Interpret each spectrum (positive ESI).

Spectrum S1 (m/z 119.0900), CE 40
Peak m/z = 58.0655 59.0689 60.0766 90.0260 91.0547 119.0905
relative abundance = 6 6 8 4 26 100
Neutral losses: C2H4O2 to 59.0689. It comes off at 670 s.

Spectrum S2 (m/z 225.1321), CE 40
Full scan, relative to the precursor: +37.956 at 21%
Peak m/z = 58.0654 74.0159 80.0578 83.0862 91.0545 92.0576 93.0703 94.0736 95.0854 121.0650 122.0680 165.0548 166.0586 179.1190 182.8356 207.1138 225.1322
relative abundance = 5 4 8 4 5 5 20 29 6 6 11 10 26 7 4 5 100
The ion is C12H18NO3+. What was isolated is the M+1 isotope of that ion. It comes off at 671 s.

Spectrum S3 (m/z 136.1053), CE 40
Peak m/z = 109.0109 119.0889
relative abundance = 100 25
The ion is C6H15O3+. What was isolated is the M+1 isotope of that ion. The spectrum may be mixed. It comes off at 671 s.

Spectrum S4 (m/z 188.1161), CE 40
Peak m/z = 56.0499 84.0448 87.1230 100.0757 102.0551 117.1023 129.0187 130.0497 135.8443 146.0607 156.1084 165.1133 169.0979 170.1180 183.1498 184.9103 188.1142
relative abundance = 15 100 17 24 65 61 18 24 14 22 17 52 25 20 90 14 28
Low-mass fragments fit 130.0497 C5H8NO3+, 117.1023 C5H13N2O+, 56.0499 C3H6N+. It comes off at 672 s.

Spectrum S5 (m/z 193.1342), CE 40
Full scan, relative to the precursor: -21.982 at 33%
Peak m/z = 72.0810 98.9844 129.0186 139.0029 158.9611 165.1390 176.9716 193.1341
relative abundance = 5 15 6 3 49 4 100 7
Best ion formula, uncertain: C11H17N2O+. This spectrum alone may not be enough to confirm it. Some main peaks are unassigned, so the spectrum may be mixed. It comes off at 673 s.

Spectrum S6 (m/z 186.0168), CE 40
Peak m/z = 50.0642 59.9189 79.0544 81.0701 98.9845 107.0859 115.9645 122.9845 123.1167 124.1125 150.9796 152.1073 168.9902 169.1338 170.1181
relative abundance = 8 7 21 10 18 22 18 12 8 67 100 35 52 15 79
The ion is C3H9NO6P+. The spectrum may be mixed. It comes off at 673 s.

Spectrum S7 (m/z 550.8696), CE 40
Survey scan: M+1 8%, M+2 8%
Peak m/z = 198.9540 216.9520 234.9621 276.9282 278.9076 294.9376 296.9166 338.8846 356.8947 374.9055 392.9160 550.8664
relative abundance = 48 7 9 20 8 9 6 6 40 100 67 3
Reads as inorganic or metal-containing ion. (p = 0.80). It comes off at 673 s.

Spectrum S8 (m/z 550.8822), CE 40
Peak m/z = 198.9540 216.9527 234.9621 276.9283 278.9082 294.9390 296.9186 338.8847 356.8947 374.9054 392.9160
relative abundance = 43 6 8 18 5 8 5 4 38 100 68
Reads as inorganic or metal-containing ion. (p = 0.80) The spectrum may be mixed. It comes off at 673 s.

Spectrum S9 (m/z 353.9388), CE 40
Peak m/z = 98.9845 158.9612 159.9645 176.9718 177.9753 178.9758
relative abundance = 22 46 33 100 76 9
Reads as inorganic or metal-containing ion. (p = 0.80). It comes off at 674 s.

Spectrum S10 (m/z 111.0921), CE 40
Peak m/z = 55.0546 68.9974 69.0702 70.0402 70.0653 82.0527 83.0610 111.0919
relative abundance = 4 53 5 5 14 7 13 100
The ion is C6H11N2+. The spectrum may be mixed. It comes off at 675 s.

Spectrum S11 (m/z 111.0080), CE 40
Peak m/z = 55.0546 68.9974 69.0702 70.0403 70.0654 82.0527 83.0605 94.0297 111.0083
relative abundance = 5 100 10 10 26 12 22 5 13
Neutral losses: C2H2O to 68.9974. The spectrum may be mixed. It comes off at 675 s.

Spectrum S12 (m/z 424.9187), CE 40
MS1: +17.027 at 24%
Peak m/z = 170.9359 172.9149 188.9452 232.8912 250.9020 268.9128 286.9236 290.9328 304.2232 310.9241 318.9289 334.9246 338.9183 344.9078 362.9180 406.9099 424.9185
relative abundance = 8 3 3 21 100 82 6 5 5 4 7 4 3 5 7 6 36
Reads as inorganic or metal-containing ion. (p = 0.80). It comes off at 675 s.

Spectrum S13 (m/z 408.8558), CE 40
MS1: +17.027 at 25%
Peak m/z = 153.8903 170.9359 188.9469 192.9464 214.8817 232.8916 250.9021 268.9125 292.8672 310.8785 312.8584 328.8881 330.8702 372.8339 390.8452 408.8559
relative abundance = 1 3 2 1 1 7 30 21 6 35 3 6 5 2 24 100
Reads as inorganic or metal-containing ion. (p = 0.80). It comes off at 675 s.

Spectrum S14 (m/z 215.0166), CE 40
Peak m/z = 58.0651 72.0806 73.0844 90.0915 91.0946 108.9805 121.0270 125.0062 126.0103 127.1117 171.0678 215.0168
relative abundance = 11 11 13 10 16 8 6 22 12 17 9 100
Best ion formula, uncertain: C6H8NaO7+. This ion alone may not settle the call. The spectrum may be mixed. It comes off at 676 s.

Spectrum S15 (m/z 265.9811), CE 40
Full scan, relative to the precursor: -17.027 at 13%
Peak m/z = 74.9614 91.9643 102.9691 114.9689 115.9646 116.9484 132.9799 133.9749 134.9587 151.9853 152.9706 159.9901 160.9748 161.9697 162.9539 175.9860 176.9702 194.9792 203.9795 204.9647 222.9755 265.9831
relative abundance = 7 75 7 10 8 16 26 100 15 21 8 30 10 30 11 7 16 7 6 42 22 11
Reads as inorganic or metal-containing ion. (p = 0.80). It comes off at 676 s.

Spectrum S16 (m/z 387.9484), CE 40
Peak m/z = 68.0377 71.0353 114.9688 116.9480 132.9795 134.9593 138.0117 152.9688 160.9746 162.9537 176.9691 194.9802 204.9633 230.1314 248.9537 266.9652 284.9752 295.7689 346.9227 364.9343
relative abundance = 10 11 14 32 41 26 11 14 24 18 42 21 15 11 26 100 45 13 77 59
Reads as inorganic or metal-containing ion. (p = 0.65). It comes off at 676 s.

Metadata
Instrument: Thermo Q Exactive HF-X Orbitrap
Preparation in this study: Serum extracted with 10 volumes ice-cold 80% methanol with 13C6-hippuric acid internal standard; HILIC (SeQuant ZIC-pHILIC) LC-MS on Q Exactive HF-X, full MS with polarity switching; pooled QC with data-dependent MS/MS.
Run type: pooled QC
Method: positive ion data-dependent MS/MS
Sample: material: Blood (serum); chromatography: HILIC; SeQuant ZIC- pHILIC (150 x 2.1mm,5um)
Title: Aromatic Microbial Metabolite Hippuric Acid Potentiates Pro-Inflammatory Responses in Macrophages through TLR-MyD88 Signaling and Lipid Remodeling - Non-targeted metabolomics of C57BL/6 mice infected with Escherichia coli
Accession: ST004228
